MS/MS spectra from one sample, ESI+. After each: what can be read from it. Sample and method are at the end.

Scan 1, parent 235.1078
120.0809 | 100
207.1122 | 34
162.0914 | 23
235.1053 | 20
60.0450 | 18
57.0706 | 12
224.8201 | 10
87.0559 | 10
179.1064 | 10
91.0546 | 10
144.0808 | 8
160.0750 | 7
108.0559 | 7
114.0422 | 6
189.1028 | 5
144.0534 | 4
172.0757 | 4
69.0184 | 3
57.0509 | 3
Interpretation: Peaks explained: 207.1122 C11H15N2O2+, 162.0914 C10H12NO+, 120.0809 C8H10N+, 60.0450 C2H6NO+. Tentatively CYCLO(-PHE-SER), O=C1NC(Cc2ccccc2)C(=O)NC1CO or a related isomer (C12H14N2O3, [M+H]+). Likely class: Carboxylic acids and derivatives. Retention 87 s.
Chance of each structure: CYCLO(-PHE-SER), O=C1NC(Cc2ccccc2)C(=O)NC1CO as [M+H]+ 0.61; Ser-phe, NC(CO)C(=O)NC(Cc1ccccc1)C(=O)O as [M+H-H2O]+ 0.06; something else 0.33

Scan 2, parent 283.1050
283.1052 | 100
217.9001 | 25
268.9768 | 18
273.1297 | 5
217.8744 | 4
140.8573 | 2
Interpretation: Composition C14H16N2NaO3+; not identified further. This ion alone may not settle the call. Retention 95 s.

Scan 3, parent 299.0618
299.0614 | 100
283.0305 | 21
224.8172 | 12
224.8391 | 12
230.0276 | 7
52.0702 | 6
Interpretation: Likely metal adduct ion. A better scan would help confirm this. Retention 103 s.

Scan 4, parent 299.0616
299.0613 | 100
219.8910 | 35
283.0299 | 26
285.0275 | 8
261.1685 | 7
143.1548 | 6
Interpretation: Likely metal adduct ion. A better scan would help confirm this. Retention 108 s.

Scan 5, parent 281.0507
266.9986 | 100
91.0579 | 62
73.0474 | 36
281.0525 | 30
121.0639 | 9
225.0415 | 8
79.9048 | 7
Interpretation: Likely siloxane background ion. Retention 101 s.

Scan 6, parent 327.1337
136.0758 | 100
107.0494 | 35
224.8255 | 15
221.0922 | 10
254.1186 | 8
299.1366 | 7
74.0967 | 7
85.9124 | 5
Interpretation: Peaks explained: 254.1186 C16H16NO2+, 221.0922 C11H13N2O3+, 136.0758 C8H10NO+, 107.0494 C7H7O+. [M+H]+ of C18H18N2O4; probably O=C1NC(Cc2ccc(O)cc2)C(=O)NC1Cc1ccc(O)cc1 or a near isomer. Likely class: Carboxylic acids and derivatives. Retention 103 s.
Chance of each structure for C18H18N2O4 [M+H]+: O=C1NC(Cc2ccc(O)cc2)C(=O)NC1Cc1ccc(O)cc1 0.79; something else 0.21

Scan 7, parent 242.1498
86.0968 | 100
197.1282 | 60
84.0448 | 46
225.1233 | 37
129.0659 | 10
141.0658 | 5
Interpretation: Fragment formulas: 225.1233 C11H17N2O3+, 197.1282 C10H17N2O2+, 86.0968 C5H12N+, 84.0448 C4H6NO+. Tentatively CC(C)CC1NC(=O)C(CCC(N)=O)NC1=O or a related isomer (C11H19N3O3, [M+H]+). Likely class: Carboxylic acids and derivatives. Retention 86 s.
Chance of each structure for C11H19N3O3 [M+H]+: CC(C)CC1NC(=O)C(CCC(N)=O)NC1=O 0.64; 3-(5-butan-2-yl-3,6-dioxopiperazin-2-yl)propanamide, CCC(C)C1NC(=O)C(CCC(N)=O)NC1=O (in silico) 0.03; something else 0.33

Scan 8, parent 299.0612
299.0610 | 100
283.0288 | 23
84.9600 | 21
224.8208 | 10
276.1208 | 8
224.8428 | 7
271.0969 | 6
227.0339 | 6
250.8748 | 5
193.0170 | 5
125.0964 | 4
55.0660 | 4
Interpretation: Likely metal adduct ion. A better scan would help confirm this. Retention 97 s.

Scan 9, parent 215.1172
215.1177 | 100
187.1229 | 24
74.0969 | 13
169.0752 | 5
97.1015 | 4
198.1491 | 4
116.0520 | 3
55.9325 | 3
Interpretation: Assigned ions: 187.1229 C12H15N2+, 169.0752 C11H9N2+. Tentative composition C13H15N2O+. Retention 107 s.

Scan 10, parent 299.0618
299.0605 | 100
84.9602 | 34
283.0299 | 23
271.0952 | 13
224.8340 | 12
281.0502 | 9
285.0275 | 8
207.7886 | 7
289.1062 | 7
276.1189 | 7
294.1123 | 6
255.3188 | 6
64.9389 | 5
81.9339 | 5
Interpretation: Likely metal adduct ion. A better scan would help confirm this. Retention 91 s.

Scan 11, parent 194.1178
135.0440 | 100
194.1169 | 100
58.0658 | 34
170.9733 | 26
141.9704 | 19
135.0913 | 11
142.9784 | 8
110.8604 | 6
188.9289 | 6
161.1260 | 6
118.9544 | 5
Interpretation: C11H16NO2+; most likely C11H15NO2 as [M+H]+. No structure assigned. A better scan would help confirm this. Retention 90 s.

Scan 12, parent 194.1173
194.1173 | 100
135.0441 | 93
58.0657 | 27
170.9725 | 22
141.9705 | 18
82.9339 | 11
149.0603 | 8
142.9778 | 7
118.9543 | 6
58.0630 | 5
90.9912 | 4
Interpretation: C11H16NO2+; most likely C11H15NO2 as [M+H]+. No structure assigned. A better scan would help confirm this. Retention 98 s.
Chance of each structure for C11H15NO2 [M+H]+: 3,4-Methylenedioxy-N-methylamphetamine (MDMA), CNC(C)Cc1ccc2c(c1)OCO2 0.08; 1,3-Benzodioxolylbutanamine, CCC(N)Cc1ccc2c(c1)OCO2 0.04; something else 0.88

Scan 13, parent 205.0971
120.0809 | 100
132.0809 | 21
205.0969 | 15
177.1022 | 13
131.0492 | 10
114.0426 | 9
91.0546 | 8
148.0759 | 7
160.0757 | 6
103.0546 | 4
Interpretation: Tentatively O=C1CNC(=O)C(Cc2ccccc2)N1 or a related isomer (C11H12N2O2, [M+H]+). Likely class: Carboxylic acids and derivatives. Retention 87 s.
Chance of each structure for C11H12N2O2 [M+H]+: O=C1CNC(=O)C(Cc2ccccc2)N1 0.58; something else 0.42

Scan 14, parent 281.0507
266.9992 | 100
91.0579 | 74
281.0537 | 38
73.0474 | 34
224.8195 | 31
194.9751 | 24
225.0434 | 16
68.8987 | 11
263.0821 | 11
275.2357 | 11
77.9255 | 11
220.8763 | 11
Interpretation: Likely siloxane background ion. Retention 106 s.

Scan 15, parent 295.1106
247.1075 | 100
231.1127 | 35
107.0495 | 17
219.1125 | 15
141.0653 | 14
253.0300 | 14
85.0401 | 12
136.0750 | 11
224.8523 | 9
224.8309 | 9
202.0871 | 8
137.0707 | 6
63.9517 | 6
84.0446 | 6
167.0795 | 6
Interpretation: Fragments: 247.1075 C13H15N2O3+, 231.1127 C13H15N2O2+, 107.0495 C7H7O+. [M+H]+ of C14H18N2O3S; probably CSCCC1NC(=O)C(Cc2ccc(O)cc2)NC1=O or a near isomer. Likely class: Carboxylic acids and derivatives. Retention 98 s.
Chance of each structure for C14H18N2O3S [M+H]+: CSCCC1NC(=O)C(Cc2ccc(O)cc2)NC1=O 0.74; something else 0.26

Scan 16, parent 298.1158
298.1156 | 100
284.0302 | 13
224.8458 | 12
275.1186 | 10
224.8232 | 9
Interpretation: Composition C14H17N3NaO3+; not identified further. This ion alone may not settle the call. Retention 98 s.

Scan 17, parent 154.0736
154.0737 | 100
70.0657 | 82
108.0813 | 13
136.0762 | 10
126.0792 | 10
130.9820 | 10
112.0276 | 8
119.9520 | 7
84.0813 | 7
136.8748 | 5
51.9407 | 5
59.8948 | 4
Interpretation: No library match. No formula scored well. Mass differences fit CO to 126.0792. Small ions: 108.0813 C7H10N+, 84.0813 C5H10N+. Retention 90 s.

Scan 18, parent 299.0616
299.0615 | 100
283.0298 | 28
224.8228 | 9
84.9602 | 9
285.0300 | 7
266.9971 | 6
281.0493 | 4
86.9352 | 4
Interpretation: Likely metal adduct ion. A better scan would help confirm this. Retention 86 s.

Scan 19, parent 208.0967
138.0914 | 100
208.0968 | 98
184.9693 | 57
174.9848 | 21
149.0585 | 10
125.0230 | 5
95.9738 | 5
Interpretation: C11H14NO3+; most likely C11H13NO3 as [M+H]+. No structure assigned. A better scan would help confirm this. Retention 100 s.

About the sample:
Organism or sample type: Bacillus subtilis
Instrument: Q Exactive HF
Preparation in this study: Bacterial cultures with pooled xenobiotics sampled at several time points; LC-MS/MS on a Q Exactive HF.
Treatment: control (no xenobiotics)
Time: time point 3
Method: Q Exactive HF
Project: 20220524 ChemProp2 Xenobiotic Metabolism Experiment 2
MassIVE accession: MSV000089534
